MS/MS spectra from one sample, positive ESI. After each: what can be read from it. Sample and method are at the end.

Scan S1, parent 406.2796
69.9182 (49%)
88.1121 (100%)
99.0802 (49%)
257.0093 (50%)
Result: Best ion formula, uncertain: C20H40NO7+. A better scan would help confirm this. The spectrum may be mixed. RT = 1654 s Energy setting: 30.
Fragment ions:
88.1121 C5H14N+
99.0802 C6H11O+

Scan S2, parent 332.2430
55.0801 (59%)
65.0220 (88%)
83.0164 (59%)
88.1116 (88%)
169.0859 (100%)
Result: Best ion formula, uncertain: C17H34NO5+. The spectrum may be mixed. RT = 1654 s Energy setting: 30.

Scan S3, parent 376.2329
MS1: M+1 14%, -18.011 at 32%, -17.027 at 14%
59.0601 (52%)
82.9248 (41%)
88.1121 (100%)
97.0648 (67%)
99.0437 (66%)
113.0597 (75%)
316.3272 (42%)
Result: Best ion formula, uncertain: C18H34NO7+. A better scan would help confirm this. RT = 1655 s Energy setting: 30.
Fragment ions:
88.1121 C5H14N+
97.0648 C6H9O+
99.0437 C5H7O2+
113.0597 C6H9O2+

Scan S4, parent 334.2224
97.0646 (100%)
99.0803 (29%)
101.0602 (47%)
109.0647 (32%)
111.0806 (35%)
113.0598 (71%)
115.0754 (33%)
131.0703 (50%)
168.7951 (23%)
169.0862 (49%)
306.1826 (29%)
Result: C16H32NO6+; most likely C16H28O6 as [M+NH4]+. No structure assigned. The spectrum may be mixed. RT = 1655 s Energy setting: 30.
Fragment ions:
97.0646 C6H9O+
99.0803 C6H11O+
101.0602 C5H9O2+
109.0647 C7H9O+
111.0806 C7H11O+
113.0598 C6H9O2+
115.0754 C6H11O2+
131.0703 C6H11O3+
169.0862 C9H13O3+

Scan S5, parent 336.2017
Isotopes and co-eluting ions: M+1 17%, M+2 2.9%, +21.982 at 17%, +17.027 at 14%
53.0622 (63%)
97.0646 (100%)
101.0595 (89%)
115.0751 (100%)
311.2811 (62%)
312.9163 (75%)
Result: C15H30NO7+; most likely C15H26O7 as [M+NH4]+. No structure assigned. A better scan would help confirm this. RT = 1656 s Energy setting: 30.
Fragment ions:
97.0646 C6H9O+
101.0595 C5H9O2+
115.0751 C6H11O2+

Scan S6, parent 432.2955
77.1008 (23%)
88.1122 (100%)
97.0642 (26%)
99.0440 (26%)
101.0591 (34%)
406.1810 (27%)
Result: Best ion formula, uncertain: C22H42NO7+. A better scan would help confirm this. The spectrum may be mixed. RT = 1656 s Energy setting: 30.
Fragment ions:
88.1122 C5H14N+
97.0642 C6H9O+
99.0440 C5H7O2+
101.0591 C5H9O2+

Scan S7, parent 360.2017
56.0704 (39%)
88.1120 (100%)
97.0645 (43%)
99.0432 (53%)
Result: Best ion formula, uncertain: C17H30NO7+. A better scan would help confirm this. The spectrum may be mixed. RT = 1656 s Energy setting: 30.
Fragment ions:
88.1120 C5H14N+
97.0645 C6H9O+
99.0432 C5H7O2+

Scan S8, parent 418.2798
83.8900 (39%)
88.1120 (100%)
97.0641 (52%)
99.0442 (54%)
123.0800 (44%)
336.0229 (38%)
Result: Best ion formula, uncertain: C21H40NO7+. A better scan would help confirm this. The spectrum may be mixed. RT = 1656 s Energy setting: 30.
Fragment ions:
88.1120 C5H14N+
97.0641 C6H9O+
99.0442 C5H7O2+
123.0800 C8H11O+

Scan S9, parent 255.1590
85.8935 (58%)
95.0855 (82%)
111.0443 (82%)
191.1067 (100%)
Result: Best ion formula, uncertain: C14H23O4+. The spectrum may be mixed. RT = 1656 s Energy setting: 30.
Possible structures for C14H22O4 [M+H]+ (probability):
ethyl 7-(3-hydroxy-5-oxocyclopenten-1-yl)heptanoate, CCOC(=O)CCCCCCC1=CC(O)CC1=O, p=5%
ethyl 8-[(2R)-5-oxo-2H-furan-2-yl]octanoate, CCOC(=O)CCCCCCCC1C=CC(=O)O1, p=4%
COC1CC(OCC2C=CCCC2)C2COC1O2, p=4%
not listed, p=87%
Fragment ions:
95.0855 C7H11+
111.0443 C6H7O2+
191.1067 C12H15O2+ (C2H8O2 lost)

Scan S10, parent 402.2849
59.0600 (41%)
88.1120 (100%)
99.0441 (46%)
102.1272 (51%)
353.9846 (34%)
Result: Ion formula C21H40NO6+; adduct and structure open. A better scan would help confirm this. The spectrum may be mixed. RT = 1656 s Energy setting: 30.
Fragment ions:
88.1120 C5H14N+
99.0441 C5H7O2+
102.1272 C6H16N+

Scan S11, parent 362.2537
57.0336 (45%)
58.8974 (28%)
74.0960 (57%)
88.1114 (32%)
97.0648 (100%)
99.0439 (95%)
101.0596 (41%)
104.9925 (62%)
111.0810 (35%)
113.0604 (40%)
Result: Best ion formula, uncertain: C18H36NO6+. The spectrum may be mixed. RT = 1656 s Energy setting: 30.
Fragment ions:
57.0336 C3H5O+
74.0960 C4H12N+
88.1114 C5H14N+
97.0648 C6H9O+
99.0439 C5H7O2+
101.0596 C5H9O2+
111.0810 C7H11O+
113.0604 C6H9O2+

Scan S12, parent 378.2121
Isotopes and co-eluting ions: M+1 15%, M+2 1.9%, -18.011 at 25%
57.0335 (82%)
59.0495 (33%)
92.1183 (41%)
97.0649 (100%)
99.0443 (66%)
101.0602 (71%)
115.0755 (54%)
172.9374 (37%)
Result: Best ion formula, uncertain: C17H32NO8+. RT = 1657 s Energy setting: 30.
Possible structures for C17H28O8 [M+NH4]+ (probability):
C(OCC(COCC1CO1)(COCC1CO1)COCC1CO1)C1CO1, p=23%
not listed, p=77%
Fragment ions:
57.0335 C3H5O+
59.0495 C3H7O+
97.0649 C6H9O+
99.0443 C5H7O2+
101.0602 C5H9O2+
115.0755 C6H11O2+

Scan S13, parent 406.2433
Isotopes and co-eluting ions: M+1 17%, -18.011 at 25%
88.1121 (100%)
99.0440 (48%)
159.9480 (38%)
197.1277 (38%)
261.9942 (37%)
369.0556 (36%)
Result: Best ion formula, uncertain: C19H36NO8+. A better scan would help confirm this. Much of the strong signal is not assigned to this ion. RT = 1657 s Energy setting: 30.

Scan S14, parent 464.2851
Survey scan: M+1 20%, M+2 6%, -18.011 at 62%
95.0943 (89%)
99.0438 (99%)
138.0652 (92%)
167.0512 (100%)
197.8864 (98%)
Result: Best ion formula, uncertain: C22H42NO9+. A better scan would help confirm this. Much of the strong signal is not assigned to this ion. RT = 1657 s Energy setting: 30.

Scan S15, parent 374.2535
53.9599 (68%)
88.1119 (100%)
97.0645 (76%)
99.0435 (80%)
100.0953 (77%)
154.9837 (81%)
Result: Best ion formula, uncertain: C19H36NO6+. A better scan would help confirm this. The spectrum may be mixed. RT = 1657 s Energy setting: 30.
Fragment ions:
88.1119 C5H14N+
97.0645 C6H9O+
99.0435 C5H7O2+

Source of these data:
Sample origin: Caenorhabditis elegans
Instrument: Thermo Orbitrap ID-X Tribrid
Study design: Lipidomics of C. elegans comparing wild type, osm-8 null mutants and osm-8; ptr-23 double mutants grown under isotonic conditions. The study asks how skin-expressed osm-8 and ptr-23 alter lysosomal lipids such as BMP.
Time: day 1 adult
Genotype: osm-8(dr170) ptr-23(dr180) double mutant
Material: whole worms (day 1 adults)
Medium: NGM plates with OP50, 51 mM NaCl
Method: positive mode lipidomics, C18
Project: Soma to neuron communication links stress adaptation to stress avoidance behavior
